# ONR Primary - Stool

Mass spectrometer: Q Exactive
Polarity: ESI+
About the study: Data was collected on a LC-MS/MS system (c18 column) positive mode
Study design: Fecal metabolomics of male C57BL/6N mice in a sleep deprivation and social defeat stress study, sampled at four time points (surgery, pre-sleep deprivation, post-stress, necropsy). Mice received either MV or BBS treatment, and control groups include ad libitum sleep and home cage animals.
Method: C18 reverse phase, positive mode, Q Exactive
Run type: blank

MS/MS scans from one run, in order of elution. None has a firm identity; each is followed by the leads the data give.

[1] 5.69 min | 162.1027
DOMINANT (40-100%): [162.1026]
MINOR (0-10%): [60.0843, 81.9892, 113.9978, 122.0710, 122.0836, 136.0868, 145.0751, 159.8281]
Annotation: Ion C9H12N3+, likely [M+H]+ of C9H11N3; structure open.
Annotated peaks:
  162.1026 precursor
  145.0751 C9H9N2+ loss of NH3
  136.0868 C7H10N3+ loss of C2H2
  122.0836 C7H10N2+•
  122.0710 C6H8N3+ loss of C3H4
Candidates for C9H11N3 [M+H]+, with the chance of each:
  6-prop-1-en-2-yl-5,7-dihydropyrrolo[3,4-b]pyrazine, C=C(C)N1Cc2nccnc2C1 0.20
  not listed 0.80

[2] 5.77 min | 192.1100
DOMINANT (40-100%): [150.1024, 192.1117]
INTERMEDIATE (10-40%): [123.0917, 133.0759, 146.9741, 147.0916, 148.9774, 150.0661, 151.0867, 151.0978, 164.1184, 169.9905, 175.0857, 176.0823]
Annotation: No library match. No confident formula.

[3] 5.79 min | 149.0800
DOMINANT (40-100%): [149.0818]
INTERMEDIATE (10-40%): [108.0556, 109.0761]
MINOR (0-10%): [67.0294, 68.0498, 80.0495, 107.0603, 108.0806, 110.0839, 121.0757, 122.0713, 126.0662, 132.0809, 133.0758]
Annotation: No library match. No confident formula.

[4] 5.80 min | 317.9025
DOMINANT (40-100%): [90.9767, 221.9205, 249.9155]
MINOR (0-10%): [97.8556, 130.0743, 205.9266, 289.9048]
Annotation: Likely inorganic or metal-containing ion.

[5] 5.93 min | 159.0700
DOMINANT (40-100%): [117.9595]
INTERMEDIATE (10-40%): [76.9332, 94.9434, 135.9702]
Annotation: Likely inorganic or metal-containing ion.

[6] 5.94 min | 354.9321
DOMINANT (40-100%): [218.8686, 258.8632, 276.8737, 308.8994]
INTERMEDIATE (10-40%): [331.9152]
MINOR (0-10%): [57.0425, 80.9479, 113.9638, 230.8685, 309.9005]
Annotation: Likely inorganic or metal-containing ion.

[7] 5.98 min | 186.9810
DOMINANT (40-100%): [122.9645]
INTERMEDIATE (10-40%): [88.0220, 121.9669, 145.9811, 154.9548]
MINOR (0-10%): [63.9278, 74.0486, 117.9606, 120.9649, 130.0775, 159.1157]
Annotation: Likely inorganic or metal-containing ion.

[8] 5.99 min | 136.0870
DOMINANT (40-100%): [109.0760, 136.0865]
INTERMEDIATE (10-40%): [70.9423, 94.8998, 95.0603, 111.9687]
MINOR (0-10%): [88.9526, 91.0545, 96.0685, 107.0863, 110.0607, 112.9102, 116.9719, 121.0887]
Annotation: Composition C7H10N3+; not identified further. A better scan would help confirm this.
Annotated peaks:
  136.0865 precursor
  109.0760 C6H9N2+ loss of HCN
  95.0603 C5H7N2+ loss of C2H3N

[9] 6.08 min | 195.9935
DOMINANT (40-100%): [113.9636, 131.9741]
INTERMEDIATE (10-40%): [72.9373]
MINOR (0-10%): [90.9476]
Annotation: Likely inorganic or metal-containing ion.

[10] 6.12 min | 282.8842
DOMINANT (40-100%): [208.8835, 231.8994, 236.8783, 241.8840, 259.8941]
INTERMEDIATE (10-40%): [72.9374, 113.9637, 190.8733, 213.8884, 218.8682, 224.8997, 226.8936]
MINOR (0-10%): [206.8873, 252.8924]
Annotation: Likely inorganic or metal-containing ion.

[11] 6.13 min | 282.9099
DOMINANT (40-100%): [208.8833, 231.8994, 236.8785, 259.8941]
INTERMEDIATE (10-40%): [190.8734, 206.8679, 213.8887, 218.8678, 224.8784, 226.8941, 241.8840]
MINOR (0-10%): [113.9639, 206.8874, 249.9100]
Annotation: Likely inorganic or metal-containing ion.

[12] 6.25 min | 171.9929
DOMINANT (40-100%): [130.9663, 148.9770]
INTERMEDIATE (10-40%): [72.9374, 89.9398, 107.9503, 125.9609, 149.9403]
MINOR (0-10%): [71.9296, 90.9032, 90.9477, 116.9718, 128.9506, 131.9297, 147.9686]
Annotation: Likely inorganic or metal-containing ion.

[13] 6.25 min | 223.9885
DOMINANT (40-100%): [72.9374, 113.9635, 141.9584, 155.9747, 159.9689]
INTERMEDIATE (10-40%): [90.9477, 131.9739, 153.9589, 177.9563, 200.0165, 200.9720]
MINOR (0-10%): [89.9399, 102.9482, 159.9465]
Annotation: Likely inorganic or metal-containing ion.

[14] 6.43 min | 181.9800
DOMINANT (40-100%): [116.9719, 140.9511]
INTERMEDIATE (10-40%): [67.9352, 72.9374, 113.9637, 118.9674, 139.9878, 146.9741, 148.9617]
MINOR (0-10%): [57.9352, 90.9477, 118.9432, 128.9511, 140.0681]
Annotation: Likely inorganic or metal-containing ion.

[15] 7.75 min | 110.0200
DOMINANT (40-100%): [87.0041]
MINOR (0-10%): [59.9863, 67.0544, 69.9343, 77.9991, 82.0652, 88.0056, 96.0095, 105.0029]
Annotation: Reads as magnesium adduct ion (MgC2H4N3O+). A better scan would help confirm this.

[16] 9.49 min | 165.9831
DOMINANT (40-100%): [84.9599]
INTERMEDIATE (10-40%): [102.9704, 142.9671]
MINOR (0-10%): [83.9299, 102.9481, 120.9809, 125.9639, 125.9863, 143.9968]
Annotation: Likely inorganic or metal-containing ion.

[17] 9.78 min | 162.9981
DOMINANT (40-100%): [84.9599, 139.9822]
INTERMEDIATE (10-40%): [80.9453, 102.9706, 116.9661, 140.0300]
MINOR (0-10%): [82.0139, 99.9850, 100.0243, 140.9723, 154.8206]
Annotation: Likely inorganic or metal-containing ion.

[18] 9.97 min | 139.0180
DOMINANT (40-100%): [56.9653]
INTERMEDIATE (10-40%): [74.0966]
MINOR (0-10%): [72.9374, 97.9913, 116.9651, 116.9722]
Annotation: Likely inorganic or metal-containing ion.

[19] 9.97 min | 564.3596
DOMINANT (40-100%): [89.0597, 133.0859]
INTERMEDIATE (10-40%): [177.1120]
MINOR (0-10%): [90.0625, 248.2465, 259.0202, 286.9988, 295.3260, 352.2020, 358.8751, 466.7509]
Annotation: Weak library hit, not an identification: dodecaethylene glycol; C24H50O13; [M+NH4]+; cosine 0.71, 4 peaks. No confident formula.

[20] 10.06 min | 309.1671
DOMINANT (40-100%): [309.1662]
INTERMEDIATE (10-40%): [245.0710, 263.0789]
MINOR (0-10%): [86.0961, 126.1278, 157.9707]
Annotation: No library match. No confident formula.

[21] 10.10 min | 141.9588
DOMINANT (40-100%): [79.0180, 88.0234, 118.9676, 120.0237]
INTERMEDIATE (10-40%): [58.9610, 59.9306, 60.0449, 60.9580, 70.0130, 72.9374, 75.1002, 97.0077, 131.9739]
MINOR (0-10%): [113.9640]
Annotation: Likely inorganic or metal-containing ion. A better scan would help confirm this.

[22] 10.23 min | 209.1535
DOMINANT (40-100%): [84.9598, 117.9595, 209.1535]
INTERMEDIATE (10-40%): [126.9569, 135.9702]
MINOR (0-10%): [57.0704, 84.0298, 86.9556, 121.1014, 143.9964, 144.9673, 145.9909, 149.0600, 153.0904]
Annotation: Best ion formula, uncertain: C13H21O2+. This ion alone may not settle the call. Some main peaks are unassigned, so the spectrum may be mixed.

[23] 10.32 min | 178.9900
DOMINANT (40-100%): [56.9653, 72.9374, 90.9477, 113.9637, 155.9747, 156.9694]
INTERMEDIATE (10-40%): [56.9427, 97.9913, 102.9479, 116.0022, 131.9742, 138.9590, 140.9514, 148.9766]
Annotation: Likely inorganic or metal-containing ion.

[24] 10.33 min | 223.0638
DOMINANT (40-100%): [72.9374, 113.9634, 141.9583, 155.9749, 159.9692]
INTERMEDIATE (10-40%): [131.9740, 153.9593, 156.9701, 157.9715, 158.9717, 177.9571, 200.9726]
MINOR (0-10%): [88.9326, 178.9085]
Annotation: Likely inorganic or metal-containing ion.

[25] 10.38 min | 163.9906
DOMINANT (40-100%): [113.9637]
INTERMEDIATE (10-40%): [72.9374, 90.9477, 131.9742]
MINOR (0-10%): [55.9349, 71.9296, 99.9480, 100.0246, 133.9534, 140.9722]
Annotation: Likely inorganic or metal-containing ion.

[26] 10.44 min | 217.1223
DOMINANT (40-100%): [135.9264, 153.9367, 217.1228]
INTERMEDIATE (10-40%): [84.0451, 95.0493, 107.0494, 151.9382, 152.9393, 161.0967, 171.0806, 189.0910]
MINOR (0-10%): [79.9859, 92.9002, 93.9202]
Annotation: Composition C14H17O2+; not identified further. A better scan would help confirm this.

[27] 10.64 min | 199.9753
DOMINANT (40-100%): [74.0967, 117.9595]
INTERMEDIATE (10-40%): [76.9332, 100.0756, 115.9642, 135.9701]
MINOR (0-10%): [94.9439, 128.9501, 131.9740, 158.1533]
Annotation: Likely inorganic or metal-containing ion.

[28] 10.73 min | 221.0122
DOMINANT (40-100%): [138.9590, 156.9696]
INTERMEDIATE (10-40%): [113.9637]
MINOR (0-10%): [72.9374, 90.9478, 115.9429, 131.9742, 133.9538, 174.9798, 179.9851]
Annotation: Likely inorganic or metal-containing ion.

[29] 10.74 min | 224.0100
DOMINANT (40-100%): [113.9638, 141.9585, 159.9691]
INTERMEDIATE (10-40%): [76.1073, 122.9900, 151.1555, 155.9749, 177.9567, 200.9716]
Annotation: Likely inorganic or metal-containing ion.
